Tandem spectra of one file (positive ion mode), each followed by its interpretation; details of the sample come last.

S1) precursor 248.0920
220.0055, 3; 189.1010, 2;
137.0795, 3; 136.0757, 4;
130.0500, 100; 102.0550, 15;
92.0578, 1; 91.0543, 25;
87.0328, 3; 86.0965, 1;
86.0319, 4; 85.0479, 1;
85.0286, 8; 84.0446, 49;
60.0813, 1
[M+H-H2O]+ of C13H15NO5; a weak lead is N-Phenylacetylglutamic acid, O=C(O)CCC(NC(=O)Cc1ccccc1)C(=O)O or something close to it. Class: Carboxylic acids and derivatives. Retention time: 103 s.
Possible structures for C13H15NO5 [M+H-H2O]+ (probability): N-Phenylacetylglutamic acid, O=C(O)CCC(NC(=O)Cc1ccccc1)C(=O)O 44%; something else 56%
Peak formulas, by exact mass: m/z 84.0446 C4H6NO+; m/z 85.0286 C4H5O2+; m/z 91.0543 C7H7+; m/z 102.0550 C4H8NO2+; m/z 130.0500 C5H8NO3+

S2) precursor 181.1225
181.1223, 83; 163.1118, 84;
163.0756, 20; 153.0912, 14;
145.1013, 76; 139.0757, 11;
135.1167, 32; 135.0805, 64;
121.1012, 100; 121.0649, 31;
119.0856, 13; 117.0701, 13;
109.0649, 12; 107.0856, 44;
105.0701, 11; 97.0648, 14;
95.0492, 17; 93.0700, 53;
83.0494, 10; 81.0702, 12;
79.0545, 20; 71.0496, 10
[M+H]+ of C11H16O2, probably Dihydroactinidiolide, CC1(C)CCCC2(C)OC(=O)C=C12. Retention time: 114 s.
Possible structures for C11H16O2 [M+H]+ (probability): Dihydroactinidiolide, CC1(C)CCCC2(C)OC(=O)C=C12 79%; something else 21%
Peak formulas, by exact mass: m/z 71.0496 C4H7O+; m/z 79.0545 C6H7+; m/z 81.0702 C6H9+; m/z 83.0494 C5H7O+ loss of C6H10O; m/z 93.0700 C7H9+ loss of C4H8O2; m/z 95.0492 C6H7O+ loss of C5H10O; m/z 97.0648 C6H9O+ loss of C5H8O; m/z 105.0701 C8H9+ loss of C3H8O2; m/z 107.0856 C8H11+ loss of C3H6O2; m/z 109.0649 C7H9O+ loss of C4H8O; m/z 117.0701 C9H9+ loss of C2H8O2; m/z 119.0856 C9H11+ loss of C2H6O2; m/z 121.0649 C8H9O+ loss of C3H8O; m/z 135.0805 C9H11O+ loss of C2H6O; m/z 135.1167 C10H15+ loss of CH2O2; m/z 139.0757 C8H11O2+ loss of C3H6; m/z 145.1013 C11H13+ loss of 2 H2O; m/z 153.0912 C9H13O2+ loss of C2H4; m/z 163.1118 C11H15O+ loss of H2O; m/z 181.1223 C11H17O2+ precursor

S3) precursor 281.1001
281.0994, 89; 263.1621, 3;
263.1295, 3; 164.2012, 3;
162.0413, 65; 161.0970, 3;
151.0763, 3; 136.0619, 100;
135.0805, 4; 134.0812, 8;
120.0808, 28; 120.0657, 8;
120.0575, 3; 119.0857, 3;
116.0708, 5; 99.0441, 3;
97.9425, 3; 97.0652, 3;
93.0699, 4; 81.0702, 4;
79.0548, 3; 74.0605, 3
Tentatively 3-hydroxy-2-(7H-purin-6-ylcarbamoylamino)butanoic acid, CC(O)C(NC(=O)Nc1ncnc2nc[nH]c12)C(=O)O (C10H12N6O4, [M+H]+). Retention time: 116 s.
Possible structures for C10H12N6O4 [M+H]+ (probability): 3-hydroxy-2-(7H-purin-6-ylcarbamoylamino)butanoic acid, CC(O)C(NC(=O)Nc1ncnc2nc[nH]c12)C(=O)O 63%; something else 37%
Peak formulas, by exact mass: m/z 81.0702 C6H9+; m/z 116.0708 C5H10NO2+; m/z 120.0657 C4H10NO3+; m/z 136.0619 C5H6N5+; m/z 162.0413 C6H4N5O+; m/z 281.0994 C10H13N6O4+ precursor

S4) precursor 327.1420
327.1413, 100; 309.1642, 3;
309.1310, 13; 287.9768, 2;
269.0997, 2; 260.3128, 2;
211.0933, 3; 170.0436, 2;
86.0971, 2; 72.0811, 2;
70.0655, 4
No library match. No confident formula. Neutral losses: H2O to 309.1310. Small ions: 72.0811 C4H10N+, 70.0655 C4H8N+. Retention time: 123 s.

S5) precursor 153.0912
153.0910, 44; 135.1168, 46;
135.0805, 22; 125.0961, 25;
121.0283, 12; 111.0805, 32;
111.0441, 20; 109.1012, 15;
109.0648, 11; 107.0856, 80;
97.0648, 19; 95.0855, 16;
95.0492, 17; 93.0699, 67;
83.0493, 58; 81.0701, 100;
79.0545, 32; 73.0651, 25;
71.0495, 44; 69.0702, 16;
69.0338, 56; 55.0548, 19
Composition C9H13O2+; not identified further. A better scan would help confirm this. Retention time: 124 s.
Peak formulas, by exact mass: m/z 55.0548 C4H7+ loss of C5H6O2; m/z 69.0338 C4H5O+ loss of C5H8O; m/z 69.0702 C5H9+ loss of C4H4O2; m/z 71.0495 C4H7O+ loss of C5H6O; m/z 73.0651 C4H9O+ loss of C5H4O; m/z 79.0545 C6H7+ loss of C3H6O2; m/z 81.0701 C6H9+ loss of C3H4O2; m/z 83.0493 C5H7O+ loss of C4H6O; m/z 93.0699 C7H9+ loss of C2H4O2; m/z 95.0492 C6H7O+ loss of C3H6O; m/z 95.0855 C7H11+ loss of C2H2O2; m/z 97.0648 C6H9O+ loss of C3H4O; m/z 107.0856 C8H11+ loss of CH2O2; m/z 109.0648 C7H9O+ loss of C2H4O; m/z 109.1012 C8H13+ loss of CO2; m/z 111.0441 C6H7O2+ loss of C3H6; m/z 111.0805 C7H11O+ loss of C2H2O; m/z 125.0961 C8H13O+ loss of CO; m/z 135.0805 C9H11O+ loss of H2O; m/z 153.0910 C9H13O2+ precursor

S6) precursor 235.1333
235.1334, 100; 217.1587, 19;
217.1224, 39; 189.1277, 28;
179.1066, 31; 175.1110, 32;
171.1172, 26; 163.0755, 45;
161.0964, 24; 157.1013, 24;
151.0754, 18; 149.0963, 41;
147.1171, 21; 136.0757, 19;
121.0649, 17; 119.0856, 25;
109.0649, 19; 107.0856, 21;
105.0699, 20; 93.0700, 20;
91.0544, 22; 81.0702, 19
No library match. No confident formula. Neutral losses: H2O to 217.1224, CH2O2 to 189.1277, C2H4O2 to 175.1110, CH2O2 + H2O to 171.1172. Small ions: 171.1172 C13H15+, 157.1013 C12H13+, 151.0754 C9H11O2+, 149.0963 C10H13O+, 147.1171 C11H15+, 121.0649 C8H9O+, 119.0856 C9H11+, 109.0649 C7H9O+, 107.0856 C8H11+, 105.0699 C8H9+, 93.0700 C7H9+, 91.0544 C7H7+, 81.0702 C6H9+. Retention time: 130 s.

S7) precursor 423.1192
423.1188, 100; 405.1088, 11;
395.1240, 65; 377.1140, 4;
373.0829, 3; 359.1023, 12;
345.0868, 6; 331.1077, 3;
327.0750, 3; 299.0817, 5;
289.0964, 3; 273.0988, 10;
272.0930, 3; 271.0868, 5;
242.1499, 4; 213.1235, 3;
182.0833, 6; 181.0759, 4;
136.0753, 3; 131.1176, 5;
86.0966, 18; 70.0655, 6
C22H19N2O7+; most likely C22H18N2O7 as [M+H]+. No structure assigned. Retention time: 136 s.
Peak formulas, by exact mass: m/z 70.0655 C4H8N+; m/z 181.0759 C12H9N2+; m/z 271.0868 C18H11N2O+; m/z 299.0817 C19H11N2O2+; m/z 345.0868 C20H13N2O4+ loss of C2H6O3; m/z 359.1023 C21H15N2O4+ loss of CH2O2 + H2O; m/z 373.0829 C21H13N2O5+ loss of CH6O2; m/z 377.1140 C21H17N2O5+ loss of CH2O2; m/z 395.1240 C21H19N2O6+ loss of CO; m/z 405.1088 C22H17N2O6+ loss of H2O; m/z 423.1188 C22H19N2O7+ precursor

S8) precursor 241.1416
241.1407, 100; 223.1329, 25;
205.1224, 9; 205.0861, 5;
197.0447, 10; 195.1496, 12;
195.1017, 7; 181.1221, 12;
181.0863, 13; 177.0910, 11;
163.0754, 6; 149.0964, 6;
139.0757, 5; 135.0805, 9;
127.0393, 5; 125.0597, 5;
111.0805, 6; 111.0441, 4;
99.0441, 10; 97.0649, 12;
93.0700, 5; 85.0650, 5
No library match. No confident formula. Small ions: 135.0805 C9H11O+, 125.0597 C7H9O2+, 111.0805 C7H11O+, 111.0441 C6H7O2+, 99.0441 C5H7O2+, 97.0649 C6H9O+, 85.0650 C5H9O+. Retention time: 142 s.

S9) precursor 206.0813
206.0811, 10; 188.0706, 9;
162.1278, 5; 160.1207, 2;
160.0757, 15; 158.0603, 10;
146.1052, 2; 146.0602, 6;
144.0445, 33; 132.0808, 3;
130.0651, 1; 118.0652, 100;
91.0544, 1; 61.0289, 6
Tentatively 1-(3-indolyl)-2R,3-dihydroxypropan-1-one, O=C(c1c[nH]c2ccccc12)C(O)CO (C11H11NO3, [M+H]+). Retention time: 143 s.
Possible structures for C11H11NO3 [M+H]+ (probability): 1-(3-indolyl)-2R,3-dihydroxypropan-1-one, O=C(c1c[nH]c2ccccc12)C(O)CO 70%; something else 30%
Peak formulas, by exact mass: m/z 61.0289 C2H5O2+; m/z 118.0652 C8H8N+ loss of C3H4O3; m/z 144.0445 C9H6NO+ loss of C2H6O2; m/z 146.0602 C9H8NO+ loss of C2H4O2; m/z 158.0603 C10H8NO+ loss of CH4O2; m/z 160.0757 C10H10NO+ loss of CH2O2; m/z 188.0706 C11H10NO2+ loss of H2O; m/z 206.0811 C11H12NO3+ precursor

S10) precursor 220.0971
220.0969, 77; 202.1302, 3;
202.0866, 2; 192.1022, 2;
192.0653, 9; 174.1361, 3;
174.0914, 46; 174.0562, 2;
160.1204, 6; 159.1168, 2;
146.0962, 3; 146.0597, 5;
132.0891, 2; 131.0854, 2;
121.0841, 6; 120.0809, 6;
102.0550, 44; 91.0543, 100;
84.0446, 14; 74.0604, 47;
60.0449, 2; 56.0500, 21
[M+H-H2O]+ of C12H15NO4, probably phenylacetylthreonine, CC(O)C(NC(=O)Cc1ccccc1)C(=O)O. Retention time: 148 s.
Possible structures for C12H15NO4 [M+H-H2O]+ (probability): phenylacetylthreonine, CC(O)C(NC(=O)Cc1ccccc1)C(=O)O 82%; something else 18%
Peak formulas, by exact mass: m/z 56.0500 C3H6N+; m/z 74.0604 C3H8NO+; m/z 84.0446 C4H6NO+; m/z 91.0543 C7H7+ benzyl/tropylium; m/z 102.0550 C4H8NO2+; m/z 120.0809 C8H10N+; m/z 146.0597 C9H8NO+ loss of C3H6O2; m/z 174.0914 C11H12NO+ loss of CH2O2; m/z 192.0653 C10H10NO3+ loss of C2H4; m/z 220.0969 C12H14NO3+ precursor

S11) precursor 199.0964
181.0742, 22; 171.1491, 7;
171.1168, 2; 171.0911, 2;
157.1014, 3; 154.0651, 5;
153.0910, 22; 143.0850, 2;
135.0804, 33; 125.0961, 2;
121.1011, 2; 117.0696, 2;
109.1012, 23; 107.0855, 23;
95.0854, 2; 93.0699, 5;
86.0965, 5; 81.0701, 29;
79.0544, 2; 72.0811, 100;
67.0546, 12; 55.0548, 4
C10H15O4+; most likely C10H14O4 as [M+H]+. No structure assigned. Retention time: 153 s.
Peak formulas, by exact mass: m/z 67.0546 C5H7+; m/z 81.0701 C6H9+; m/z 93.0699 C7H9+; m/z 107.0855 C8H11+ loss of C2H4O4; m/z 109.1012 C8H13+ loss of C2H2O4; m/z 135.0804 C9H11O+ loss of CH2O2 + H2O; m/z 153.0910 C9H13O2+ loss of CH2O2

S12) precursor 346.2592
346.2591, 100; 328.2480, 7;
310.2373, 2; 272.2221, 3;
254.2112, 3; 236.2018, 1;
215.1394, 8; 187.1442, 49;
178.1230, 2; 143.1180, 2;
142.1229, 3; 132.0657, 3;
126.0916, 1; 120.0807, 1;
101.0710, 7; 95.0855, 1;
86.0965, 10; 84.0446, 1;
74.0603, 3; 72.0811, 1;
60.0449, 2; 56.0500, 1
Tentative composition C18H36NO5+. A better scan would help confirm this. Retention time: 157 s.

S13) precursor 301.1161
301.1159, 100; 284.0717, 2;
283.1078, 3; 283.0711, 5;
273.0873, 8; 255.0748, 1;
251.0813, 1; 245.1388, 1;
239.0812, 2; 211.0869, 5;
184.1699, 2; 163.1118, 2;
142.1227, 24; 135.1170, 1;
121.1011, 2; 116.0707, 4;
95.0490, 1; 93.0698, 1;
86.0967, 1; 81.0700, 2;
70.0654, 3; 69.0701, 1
Tentative composition C14H18N2NaO4+. Another ion of the same compound would help confirm this. Retention time: 162 s.
Peak formulas, by exact mass: m/z 69.0701 C5H9+; m/z 70.0654 C4H8N+; m/z 81.0700 C6H9+; m/z 86.0967 C5H12N+; m/z 93.0698 C7H9+; m/z 95.0490 C6H7O+; m/z 116.0707 C5H10NO2+; m/z 135.1170 C10H15+; m/z 142.1227 C8H16NO+; m/z 163.1118 C11H15O+; m/z 211.0869 C13H11N2O+ loss of CH7NaO3; m/z 255.0748 C12H12N2NaO3+ loss of C2H6O; m/z 301.1159 C14H18N2NaO4+ precursor

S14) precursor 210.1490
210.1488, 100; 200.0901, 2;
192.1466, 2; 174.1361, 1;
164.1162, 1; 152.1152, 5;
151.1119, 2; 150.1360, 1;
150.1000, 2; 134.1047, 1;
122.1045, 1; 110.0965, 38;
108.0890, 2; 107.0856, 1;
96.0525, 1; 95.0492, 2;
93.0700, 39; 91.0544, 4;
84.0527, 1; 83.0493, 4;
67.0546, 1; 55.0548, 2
C12H20NO2+; most likely C12H19NO2 as [M+H]+. No structure assigned. Retention time: 165 s.
Possible structures for C12H19NO2 [M+H]+ (probability): 3-Tigloyloxynortropane, CC=C(C)C(=O)OC1CC2CCC(C1)N2 10%; something else 90%
Peak formulas, by exact mass: m/z 55.0548 C4H7+; m/z 83.0493 C5H7O+; m/z 91.0544 C7H7+; m/z 93.0700 C7H9+; m/z 95.0492 C6H7O+; m/z 110.0965 C7H12N+; m/z 151.1119 C10H15O+ loss of C2H5NO; m/z 210.1488 C12H20NO2+ precursor

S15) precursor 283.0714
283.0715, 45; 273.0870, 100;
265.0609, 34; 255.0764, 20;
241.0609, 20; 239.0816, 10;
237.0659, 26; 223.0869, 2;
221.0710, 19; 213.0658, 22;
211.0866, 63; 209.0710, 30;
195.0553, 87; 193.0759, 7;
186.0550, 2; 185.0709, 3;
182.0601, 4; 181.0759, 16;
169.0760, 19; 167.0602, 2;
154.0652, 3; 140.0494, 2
C15H11N2O4+; most likely C15H10N2O4 as [M+H]+. No structure assigned. Retention time: 166 s.
Possible structures for C15H10N2O4 [M+H]+ (probability): O=C(O)C(=O)C=C(O)c1nccc2c1[nH]c1ccccc12 (in silico) 17%; 8-acetyl-4-oxo-3H-1,10-phenanthroline-3-carboxylic acid, CC(=O)c1cnc2c3c(ccc2c1)C(=O)C(C(=O)O)C=N3 6%; something else 77%
Peak formulas, by exact mass: m/z 169.0760 C11H9N2+; m/z 181.0759 C12H9N2+; m/z 182.0601 C12H8NO+; m/z 193.0759 C13H9N2+ loss of C2H2O4; m/z 195.0553 C12H7N2O+ loss of C3H4O3; m/z 209.0710 C13H9N2O+ loss of C2H2O3; m/z 211.0866 C13H11N2O+ loss of C2O3; m/z 213.0658 C12H9N2O2+ loss of C3H2O2; m/z 221.0710 C14H9N2O+ loss of CH2O3; m/z 237.0659 C14H9N2O2+ loss of CH2O2; m/z 239.0816 C14H11N2O2+ loss of CO2; m/z 241.0609 C13H9N2O3+ loss of C2H2O; m/z 255.0764 C14H11N2O3+ loss of CO; m/z 265.0609 C15H9N2O3+ loss of H2O; m/z 283.0715 C15H11N2O4+ precursor

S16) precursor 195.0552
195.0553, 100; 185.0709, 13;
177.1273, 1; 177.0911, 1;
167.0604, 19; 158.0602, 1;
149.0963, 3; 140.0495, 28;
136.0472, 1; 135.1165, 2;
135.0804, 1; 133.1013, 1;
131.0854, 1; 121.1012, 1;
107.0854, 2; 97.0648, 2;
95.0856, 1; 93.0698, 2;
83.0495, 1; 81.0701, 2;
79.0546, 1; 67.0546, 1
Tentative composition C12H7N2O+. Another ion of the same compound would help confirm this. Retention time: 169 s.
Peak formulas, by exact mass: m/z 140.0495 C10H6N+ loss of C2HNO; m/z 167.0604 C11H7N2+ loss of CO; m/z 195.0553 C12H7N2O+ precursor

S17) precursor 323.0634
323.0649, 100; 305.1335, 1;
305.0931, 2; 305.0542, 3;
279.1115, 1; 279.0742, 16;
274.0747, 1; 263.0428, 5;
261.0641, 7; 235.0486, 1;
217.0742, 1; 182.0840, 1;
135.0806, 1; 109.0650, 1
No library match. Ranked ion formulas (unconfirmed): C10H16N2O8P+, score 0.23. Neutral losses: CO2 to 279.0742, C2H4O2 to 263.0428. Retention time: 170 s.

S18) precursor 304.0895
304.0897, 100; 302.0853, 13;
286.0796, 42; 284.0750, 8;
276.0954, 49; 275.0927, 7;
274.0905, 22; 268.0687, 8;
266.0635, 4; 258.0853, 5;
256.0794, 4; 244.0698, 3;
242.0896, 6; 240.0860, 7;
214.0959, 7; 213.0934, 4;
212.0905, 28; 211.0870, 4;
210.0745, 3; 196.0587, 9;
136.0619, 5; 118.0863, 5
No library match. No confident formula. Neutral losses: H2O to 286.0796, CO to 276.0954, 2 H2O to 268.0687. Small ions: 136.0619 C5H6N5+, 118.0863 C5H12NO2+. Retention time: 171 s.

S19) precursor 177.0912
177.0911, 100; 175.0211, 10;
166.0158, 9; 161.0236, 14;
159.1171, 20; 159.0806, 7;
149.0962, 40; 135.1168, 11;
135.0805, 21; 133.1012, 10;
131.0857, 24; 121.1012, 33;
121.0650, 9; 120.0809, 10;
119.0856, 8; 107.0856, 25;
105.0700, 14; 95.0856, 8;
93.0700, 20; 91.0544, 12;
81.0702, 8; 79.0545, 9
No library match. Ranked ion formulas (unconfirmed): C11H13O2+, score 0.91. If C11H13O2+: fragments: 159.0806 C11H11O+, 149.0962 C10H13O+, 135.0805 C9H11O+, 131.0857 C10H11+, 121.0650 C8H9O+, 119.0856 C9H11+, 107.0856 C8H11+, 105.0700 C8H9+, 95.0856 C7H11+, 93.0700 C7H9+, 91.0544 C7H7+, 81.0702 C6H9+, 79.0545 C6H7+. Neutral losses: H2O to 159.0806, CO to 149.0962, C2H2O to 135.0805, CH2O2 to 131.0857. Retention time: 182 s.

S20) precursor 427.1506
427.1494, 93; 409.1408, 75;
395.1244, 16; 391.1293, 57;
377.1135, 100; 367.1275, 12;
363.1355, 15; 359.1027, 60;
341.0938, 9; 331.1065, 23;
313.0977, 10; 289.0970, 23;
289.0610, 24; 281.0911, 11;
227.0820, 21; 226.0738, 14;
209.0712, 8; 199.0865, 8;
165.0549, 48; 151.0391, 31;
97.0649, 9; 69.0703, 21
C22H23N2O7+; most likely C22H22N2O7 as [M+H]+. No structure assigned. Retention time: 182 s.
Peak formulas, by exact mass: m/z 69.0703 C5H9+; m/z 97.0649 C6H9O+; m/z 151.0391 C8H7O3+; m/z 165.0549 C9H9O3+; m/z 199.0865 C12H11N2O+; m/z 209.0712 C13H9N2O+; m/z 226.0738 C13H10N2O2+•; m/z 227.0820 C13H11N2O2+; m/z 289.0970 C18H13N2O2+; m/z 313.0977 C20H13N2O2+; m/z 359.1027 C21H15N2O4+ loss of CH8O3; m/z 377.1135 C21H17N2O5+ loss of CH6O2; m/z 391.1293 C22H19N2O5+ loss of 2 H2O; m/z 395.1244 C21H19N2O6+ loss of CH4O; m/z 409.1408 C22H21N2O6+ loss of H2O; m/z 427.1494 C22H23N2O7+ precursor

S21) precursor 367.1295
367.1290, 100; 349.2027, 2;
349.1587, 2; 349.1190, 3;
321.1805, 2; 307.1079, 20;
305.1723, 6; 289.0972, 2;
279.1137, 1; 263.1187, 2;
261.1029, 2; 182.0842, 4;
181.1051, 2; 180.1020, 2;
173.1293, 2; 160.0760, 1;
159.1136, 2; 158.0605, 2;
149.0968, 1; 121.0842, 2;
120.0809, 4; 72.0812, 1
C20H19N2O5+; most likely C20H18N2O5 as [M+H]+. No structure assigned. Retention time: 185 s.
Peak formulas, by exact mass: m/z 72.0812 C4H10N+; m/z 120.0809 C8H10N+; m/z 149.0968 C10H13O+; m/z 158.0605 C10H8NO+; m/z 160.0760 C10H10NO+; m/z 180.1020 C10H14NO2+; m/z 182.0842 C12H10N2+•; m/z 261.1029 C17H13N2O+; m/z 263.1187 C17H15N2O+; m/z 279.1137 C17H15N2O2+ loss of C3H4O3; m/z 289.0972 C18H13N2O2+ loss of C2H6O3; m/z 307.1079 C18H15N2O3+ loss of C2H4O2; m/z 349.1190 C20H17N2O4+ loss of H2O; m/z 367.1290 C20H19N2O5+ precursor

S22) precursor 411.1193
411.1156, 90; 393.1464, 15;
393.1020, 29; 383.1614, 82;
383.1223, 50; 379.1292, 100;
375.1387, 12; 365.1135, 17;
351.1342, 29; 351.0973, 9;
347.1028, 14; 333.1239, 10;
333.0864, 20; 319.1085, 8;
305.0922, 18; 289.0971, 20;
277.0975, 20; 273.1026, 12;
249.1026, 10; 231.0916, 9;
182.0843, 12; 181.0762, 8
Tentative composition C21H19N2O7+. Retention time: 190 s.

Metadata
Source given for the study: environmental samples
MS platform: Q Exactive
Sample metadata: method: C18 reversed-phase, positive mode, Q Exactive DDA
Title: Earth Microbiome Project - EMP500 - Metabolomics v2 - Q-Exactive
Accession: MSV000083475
